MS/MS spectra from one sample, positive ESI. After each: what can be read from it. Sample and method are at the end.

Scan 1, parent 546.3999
546.3967 100 "C29H56NO8+ (precursor)"; 544.3859 12; 530.3774 38; 529.3739 83 "C29H53O8+ (NH3 lost)"; 471.2982 16; 403.2331 20 "C20H35O8+"; 292.2380 11; 291.2333 33; 247.2027 21; 231.2089 17 "C17H27+"; 210.1164 16; 177.1171 14; 165.0900 16 "C10H13O2+"; 147.0810 11 "C10H11O+"; 136.1200 11; 135.1144 11; 133.0861 36; 127.1495 12; 121.0641 33 "C8H9O+"; 89.0597 38; 87.0446 14 "C4H7O2+"; 85.1024 10
Interpretation: Tentatively CCCCCCCCCc1ccc(OCCOCCOCCOCCOCCOCCOCCO)cc1 or a related isomer (C29H52O8, [M+NH4]+). Retention time: 6.4 min.
Possible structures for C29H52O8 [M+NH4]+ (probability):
CCCCCCC(C)(C)c1ccc(OCCOCCOCCOCCOCCOCCOCCO)cc1 0.21
CCCCCCCCCc1ccc(OCCOCCOCCOCCOCCOCCOCCO)cc1 0.12
other 0.67

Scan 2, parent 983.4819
983.4836 100 "C47H76NaO20+ (precursor)"; 981.6266 9; 981.5016 42; 980.5757 3; 980.4925 4; 979.5116 6; 924.4632 6; 923.4609 13; 921.4809 5 "C46H74NaO17+ (CH2O3 lost)"; 864.4609 5; 863.4338 7 "C43H68NaO16+"; 803.4282 7; 743.4032 11; 742.4272 4; 683.3743 12 "C37H56NaO10+"; 682.4004 4 "C38H59NaO9+•"; 623.3530 6 "C35H52NaO8+"; 621.3686 3 "C27H57O15+"; 563.3344 5 "C33H48NaO6+"; 197.1314 3 "C15H17+"; 133.0862 5; 131.0878 5
Interpretation: Tentative composition C47H76NaO20+. A better scan would help confirm this. Retention time: 6.6 min.

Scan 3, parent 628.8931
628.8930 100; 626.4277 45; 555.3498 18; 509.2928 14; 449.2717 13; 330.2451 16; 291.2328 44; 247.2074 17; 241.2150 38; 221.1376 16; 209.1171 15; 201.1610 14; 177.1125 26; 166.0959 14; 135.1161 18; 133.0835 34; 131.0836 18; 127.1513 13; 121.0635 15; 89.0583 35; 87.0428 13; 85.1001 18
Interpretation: Low-mass fragments fit 135.1161 C10H15+, 85.1001 C6H13+. Retention time: 6.5 min.

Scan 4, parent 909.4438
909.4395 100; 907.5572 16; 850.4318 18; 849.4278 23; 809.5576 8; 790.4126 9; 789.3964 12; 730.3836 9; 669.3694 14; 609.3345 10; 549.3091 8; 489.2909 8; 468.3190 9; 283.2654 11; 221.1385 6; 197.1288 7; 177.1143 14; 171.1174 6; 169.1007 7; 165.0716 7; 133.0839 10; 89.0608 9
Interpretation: Tentative composition C44H70NaO18+. Retention time: 6.5 min.

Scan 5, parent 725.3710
725.3744 100 "C35H58NaO14+ (precursor)"; 723.3965 46; 722.4722 4; 721.4719 8; 666.3554 8; 665.3492 24 "C33H54NaO12+ (C2H4O2 lost)"; 663.3738 14 "C34H56NaO11+ (CH2O3 lost)"; 606.3346 7 "C31H51NaO10+•"; 605.3323 12 "C33H49O10+"; 603.3489 4; 545.3085 7 "C29H46NaO8+"; 543.3229 4; 485.2892 5 "C27H42NaO6+"; 483.3112 5; 425.2639 4 "C25H38NaO4+"; 343.2648 4; 283.2444 9; 227.1984 4; 227.1775 5; 177.1107 4; 161.1313 5 "C12H17+"; 133.0858 7
Interpretation: Tentative composition C35H58NaO14+. A better scan would help confirm this. Retention time: 6.6 min.

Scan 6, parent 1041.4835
1041.4933 100 "C52H73N4O18+ (precursor)"; 1039.5094 40; 983.4683 16 "C51H71N2O17+ (CH2N2O lost)"; 982.4757 12; 981.4697 18 "C50H69N4O16+ (C2H4O2 lost)"; 980.5003 6 "C51H72N4O15+•"; 979.4714 7; 922.4421 9 "C46H68NO18+"; 921.4471 10; 861.4478 6; 859.4444 7; 802.4146 10; 801.3975 12; 799.4208 5; 739.4091 8; 682.3767 6; 681.3737 11; 621.3307 6; 223.1487 6 "C17H19+"; 173.1336 6; 166.0753 5; 121.1037 5
Interpretation: Tentative composition C52H73N4O18+. Another ion of the same compound would help confirm this. Retention time: 6.5 min.

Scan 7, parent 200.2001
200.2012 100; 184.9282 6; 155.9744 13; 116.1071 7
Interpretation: Tentative composition C12H26NO+. A better scan would help confirm this. Retention time: 6.5 min.

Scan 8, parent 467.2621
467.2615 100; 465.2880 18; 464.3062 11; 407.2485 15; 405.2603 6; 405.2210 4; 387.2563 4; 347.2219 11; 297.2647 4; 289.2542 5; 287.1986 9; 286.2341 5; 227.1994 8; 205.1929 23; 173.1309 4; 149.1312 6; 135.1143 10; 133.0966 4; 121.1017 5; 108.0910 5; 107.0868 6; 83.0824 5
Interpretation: Tentative composition C23H40NaO8+. A better scan would help confirm this. Retention time: 6.6 min.

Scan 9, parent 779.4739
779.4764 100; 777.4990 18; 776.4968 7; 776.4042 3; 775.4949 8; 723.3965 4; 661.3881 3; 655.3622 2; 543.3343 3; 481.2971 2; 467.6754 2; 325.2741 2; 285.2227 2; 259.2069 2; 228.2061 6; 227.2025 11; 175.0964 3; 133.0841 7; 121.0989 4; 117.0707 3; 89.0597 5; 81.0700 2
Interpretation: Low-mass fragments fit 89.0597 C4H9O2+, 81.0700 C6H9+. Possible markers: 89.0597 (polyethylene glycol unit). Retention time: 6.6 min.

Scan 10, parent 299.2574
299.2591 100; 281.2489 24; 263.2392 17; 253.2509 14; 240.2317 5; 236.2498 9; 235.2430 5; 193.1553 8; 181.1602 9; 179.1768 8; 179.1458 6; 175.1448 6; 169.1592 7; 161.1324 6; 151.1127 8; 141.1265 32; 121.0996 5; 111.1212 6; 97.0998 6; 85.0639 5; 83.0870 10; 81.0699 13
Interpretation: Ion formula C18H35O3+; adduct and structure open. A better scan would help confirm this. Retention time: 6.6 min.

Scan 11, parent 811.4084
811.4100 100 "C41H63O16+ (precursor)"; 809.4299 41; 808.9863 6; 808.5275 4; 808.4862 4; 808.4165 5; 807.4852 11; 752.3967 9 "C39H60O14+•"; 751.3887 27 "C39H59O14+ (C2H4O2 lost)"; 749.4127 8 "C40H61O13+ (CH2O3 lost)"; 692.3732 5 "C37H56O12+•"; 691.3638 16 "C37H55O12+"; 689.3878 8 "C38H57O11+"; 631.3401 8; 572.3292 4; 571.3279 10; 512.3143 6 "C31H44O6+•"; 511.3065 14 "C31H43O6+"; 451.2851 4 "C29H39O4+"; 177.1108 5; 173.1331 4 "C13H17+"; 133.0815 4
Interpretation: Tentative composition C41H63O16+. A better scan would help confirm this. Retention time: 6.4 min.
Possible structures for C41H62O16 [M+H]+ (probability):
CCOCC1C2(C)CCC3C(C)(C(OC(C)=O)C(OC(C)=O)C4(C)C3(O)CC(C)C3OC34C(=O)OC)C2C(OC(C)=O)C(OC(C)=O)C1(COC)C(C)OC(C)=O 0.05
CCOCC1(C(C)OC(C)=O)C(OC(C)=O)C(OC(C)=O)C2C(C)(CCC3C2(C)C(OC(C)=O)C(OC(C)=O)C2(C)C3(O)CC(C)C3OC32C(=O)OC)C1COC 0.05
other 0.90

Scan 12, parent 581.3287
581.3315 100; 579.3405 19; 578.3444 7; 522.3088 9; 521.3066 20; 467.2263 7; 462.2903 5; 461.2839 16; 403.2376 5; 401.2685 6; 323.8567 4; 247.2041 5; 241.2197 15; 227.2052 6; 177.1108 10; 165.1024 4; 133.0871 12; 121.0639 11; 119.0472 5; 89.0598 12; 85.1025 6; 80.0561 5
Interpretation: Tentative composition C29H50NaO10+. A better scan would help confirm this. Retention time: 6.6 min.

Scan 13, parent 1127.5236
1127.5247 100 "C53H84NaO24+ (precursor)"; 1125.5505 53; 1123.5397 7; 1067.4998 14 "C51H80NaO22+ (C2H4O2 lost)"; 1065.5242 7 "C52H82NaO21+ (CH2O3 lost)"; 1007.4818 14; 948.4570 8; 947.4658 12; 888.4387 6; 828.4235 8 "C43H65NaO14+•"; 827.4221 7; 767.3638 6; 765.4115 7 "C33H65O19+"; 446.3226 5; 385.3107 5 "C26H41O2+"; 353.7792 6; 225.1659 7; 185.1291 5; 181.1048 5; 145.1009 5 "C11H13+"; 133.1007 5; 131.0819 5
Interpretation: Tentative composition C53H84NaO24+. A better scan would help confirm this. Retention time: 6.5 min.

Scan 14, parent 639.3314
639.3365 100 "C31H52NaO12+ (precursor)"; 637.3588 36; 580.3224 9; 579.3127 22 "C29H48NaO10+ (C2H4O2 lost)"; 578.3395 4 "C30H51NaO9+•"; 577.3328 8 "C30H50NaO9+ (CH2O3 lost)"; 520.2897 4 "C25H44O11+•"; 519.2917 19; 517.3139 8; 495.2491 3; 459.2703 10 "C25H40NaO6+"; 399.2474 9 "C23H36NaO4+"; 397.2659 3; 339.2303 3; 265.1711 3; 257.2272 7 "C19H29+"; 227.1972 7; 177.1111 6; 175.0971 3 "C8H15O4+"; 161.1295 4; 145.1008 4 "C11H13+"; 89.0598 4 "C4H9O2+"
Interpretation: Tentative composition C31H52NaO12+. A better scan would help confirm this. Retention time: 6.5 min.

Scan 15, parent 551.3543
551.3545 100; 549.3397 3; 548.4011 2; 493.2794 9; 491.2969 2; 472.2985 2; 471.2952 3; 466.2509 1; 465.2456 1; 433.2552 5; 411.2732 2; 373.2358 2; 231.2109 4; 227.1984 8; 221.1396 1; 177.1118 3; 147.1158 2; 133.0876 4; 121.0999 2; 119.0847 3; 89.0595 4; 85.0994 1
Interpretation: Tentative composition C29H52NaO8+. Another ion of the same compound would help confirm this. Retention time: 6.4 min.

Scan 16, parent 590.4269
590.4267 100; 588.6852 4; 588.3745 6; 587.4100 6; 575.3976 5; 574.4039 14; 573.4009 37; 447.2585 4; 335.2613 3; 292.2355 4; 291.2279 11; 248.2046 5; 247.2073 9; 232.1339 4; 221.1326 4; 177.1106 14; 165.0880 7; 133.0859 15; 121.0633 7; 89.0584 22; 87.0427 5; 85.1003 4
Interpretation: Ion formula C31H60NO9+; adduct and structure open. A better scan would help confirm this. Retention time: 6.4 min.

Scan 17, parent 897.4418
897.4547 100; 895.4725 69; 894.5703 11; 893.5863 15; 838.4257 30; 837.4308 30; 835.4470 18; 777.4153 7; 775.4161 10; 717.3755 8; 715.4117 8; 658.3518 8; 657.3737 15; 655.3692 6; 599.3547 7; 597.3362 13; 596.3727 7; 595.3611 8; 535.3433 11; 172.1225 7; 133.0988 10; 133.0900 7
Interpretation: Tentative composition C43H70NaO18+. A better scan would help confirm this. Retention time: 6.5 min.

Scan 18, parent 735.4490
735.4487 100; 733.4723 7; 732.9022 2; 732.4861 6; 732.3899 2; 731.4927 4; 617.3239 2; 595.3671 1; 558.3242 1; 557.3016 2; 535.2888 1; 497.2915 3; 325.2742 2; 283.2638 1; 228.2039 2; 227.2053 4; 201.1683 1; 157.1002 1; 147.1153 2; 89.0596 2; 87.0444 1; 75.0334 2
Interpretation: Tentative composition C35H68NaO14+. Another ion of the same compound would help confirm this. Retention time: 6.6 min.

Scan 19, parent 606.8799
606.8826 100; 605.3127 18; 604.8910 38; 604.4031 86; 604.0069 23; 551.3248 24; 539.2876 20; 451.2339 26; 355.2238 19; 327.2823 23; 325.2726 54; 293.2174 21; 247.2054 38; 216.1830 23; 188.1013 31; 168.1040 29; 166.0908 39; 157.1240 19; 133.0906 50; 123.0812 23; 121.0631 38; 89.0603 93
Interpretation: Low-mass fragments fit 123.0812 C8H11O+, 89.0603 C4H9O2+. Possible markers: 89.0603 (polyethylene glycol unit). Retention time: 6.5 min.

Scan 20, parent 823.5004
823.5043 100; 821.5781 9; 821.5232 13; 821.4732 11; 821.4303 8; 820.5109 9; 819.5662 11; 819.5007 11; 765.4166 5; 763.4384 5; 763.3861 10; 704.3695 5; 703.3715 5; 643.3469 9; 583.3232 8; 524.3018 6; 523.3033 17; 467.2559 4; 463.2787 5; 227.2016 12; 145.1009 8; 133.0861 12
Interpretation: Ion formula C39H76NaO16+; adduct and structure open. Another ion of the same compound would help confirm this. Retention time: 6.6 min.

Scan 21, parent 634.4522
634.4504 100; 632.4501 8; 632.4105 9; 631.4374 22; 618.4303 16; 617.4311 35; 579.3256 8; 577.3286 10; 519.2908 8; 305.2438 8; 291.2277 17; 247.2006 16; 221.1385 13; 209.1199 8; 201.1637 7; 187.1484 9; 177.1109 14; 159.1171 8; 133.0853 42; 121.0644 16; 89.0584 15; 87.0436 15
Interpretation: Tentatively Nonoxynol-9, CCCCCCCCCc1ccc(OCCOCCOCCOCCOCCOCCOCCOCCOCCO)cc1 (C33H60O10, [M+NH4]+). Retention time: 6.4 min.

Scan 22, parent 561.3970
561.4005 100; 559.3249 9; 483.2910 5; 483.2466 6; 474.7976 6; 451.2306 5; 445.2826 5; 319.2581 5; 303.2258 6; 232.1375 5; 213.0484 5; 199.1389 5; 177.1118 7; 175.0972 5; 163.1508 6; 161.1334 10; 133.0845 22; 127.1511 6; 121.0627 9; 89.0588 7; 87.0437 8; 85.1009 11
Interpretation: Low-mass fragments fit 89.0588 C4H9O2+, 87.0437 C4H7O2+, 85.1009 C6H13+. Possible markers: 89.0588 (polyethylene glycol unit). Retention time: 6.6 min.

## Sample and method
Source: Homo sapiens
Acquired on: maXis impact HD
Extract: 90% ethanol-water
Method: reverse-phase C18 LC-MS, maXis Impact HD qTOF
Material: stool (fecal swab)
Study: American Gut Phase 1 - Metabolomics
Keywords: human, stool, fecal, metabolome
